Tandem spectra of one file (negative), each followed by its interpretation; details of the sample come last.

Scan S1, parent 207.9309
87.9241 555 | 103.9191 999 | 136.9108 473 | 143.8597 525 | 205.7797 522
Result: Likely inorganic or metal-containing ion. Confidence 0.65. Elutes at 25.3 min. Energy setting: 30.

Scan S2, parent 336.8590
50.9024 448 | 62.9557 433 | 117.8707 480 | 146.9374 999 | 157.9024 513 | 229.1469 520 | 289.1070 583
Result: Likely inorganic or metal-containing ion. Confidence 0.65. Elutes at 26.2 min. Energy setting: 30.

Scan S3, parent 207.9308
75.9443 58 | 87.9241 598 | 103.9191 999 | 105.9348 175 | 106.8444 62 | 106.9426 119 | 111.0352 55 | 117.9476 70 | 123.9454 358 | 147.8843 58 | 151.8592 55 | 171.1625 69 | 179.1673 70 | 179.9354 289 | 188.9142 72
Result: Likely inorganic or metal-containing ion. Confidence 0.80. Elutes at 26.5 min. Energy setting: 30.

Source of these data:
MS platform: Thermo Q Exactive HF-X Orbitrap
Method: data-dependent MS2, negative mode
Run type: pooled QC
Sample metadata: material: Hep3B Cells; chromatography: Reversed phase; Thermo Accucore C30 (150 x 2.1mm,2.6um)
Title: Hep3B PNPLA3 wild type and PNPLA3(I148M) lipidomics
